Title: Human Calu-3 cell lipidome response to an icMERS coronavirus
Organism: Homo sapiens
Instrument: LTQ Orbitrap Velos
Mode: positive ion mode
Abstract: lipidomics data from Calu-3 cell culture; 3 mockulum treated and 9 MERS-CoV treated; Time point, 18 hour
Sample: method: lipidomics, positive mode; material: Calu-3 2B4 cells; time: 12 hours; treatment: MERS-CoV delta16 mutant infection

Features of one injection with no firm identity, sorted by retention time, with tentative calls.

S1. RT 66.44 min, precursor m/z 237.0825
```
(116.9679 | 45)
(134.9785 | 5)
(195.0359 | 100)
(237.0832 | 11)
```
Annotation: Likely calcium adduct ion: CaC8H21O3S+. Confidence 0.93.

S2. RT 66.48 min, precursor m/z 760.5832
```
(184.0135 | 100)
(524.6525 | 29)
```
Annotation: Tentative composition C42H83NO8P+. Confidence 0.86.

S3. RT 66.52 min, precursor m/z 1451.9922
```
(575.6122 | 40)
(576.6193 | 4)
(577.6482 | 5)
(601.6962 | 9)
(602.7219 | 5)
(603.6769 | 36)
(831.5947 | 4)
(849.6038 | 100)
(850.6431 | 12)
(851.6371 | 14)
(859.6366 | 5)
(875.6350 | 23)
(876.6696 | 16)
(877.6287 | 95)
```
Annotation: Tentative composition C79H146NaO17P2+. A better scan would help confirm this. Some main peaks are unassigned, so the spectrum may be mixed.

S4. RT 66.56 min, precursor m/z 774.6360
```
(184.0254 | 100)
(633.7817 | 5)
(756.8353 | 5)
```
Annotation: Tentative composition C44H89NO7P+. A better scan would help confirm this.

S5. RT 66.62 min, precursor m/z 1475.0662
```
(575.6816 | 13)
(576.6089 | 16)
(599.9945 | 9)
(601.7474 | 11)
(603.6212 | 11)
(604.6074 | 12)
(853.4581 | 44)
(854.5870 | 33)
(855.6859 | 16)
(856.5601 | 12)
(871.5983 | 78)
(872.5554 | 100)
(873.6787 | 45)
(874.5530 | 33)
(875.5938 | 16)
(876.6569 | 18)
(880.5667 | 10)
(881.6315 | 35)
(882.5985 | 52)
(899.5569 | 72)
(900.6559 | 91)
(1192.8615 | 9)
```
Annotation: Tentative composition C81H154NO17P2+. Some main peaks are unassigned, so the spectrum may be mixed.

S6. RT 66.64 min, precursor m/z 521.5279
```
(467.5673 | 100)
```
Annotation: Tentative composition C35H69O2+. This ion alone may not settle the call. Some main peaks are unassigned, so the spectrum may be mixed.

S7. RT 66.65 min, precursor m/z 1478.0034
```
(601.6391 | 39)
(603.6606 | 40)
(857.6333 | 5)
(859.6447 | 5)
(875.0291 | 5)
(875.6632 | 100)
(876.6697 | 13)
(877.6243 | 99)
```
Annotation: Tentative composition C81H148NaO17P2+. A better scan would help confirm this. Some main peaks are unassigned, so the spectrum may be mixed.

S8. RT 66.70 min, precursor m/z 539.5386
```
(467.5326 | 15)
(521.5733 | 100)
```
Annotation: The ion is C35H71O3+. A better scan would help confirm this. Some main peaks are unassigned, so the spectrum may be mixed.
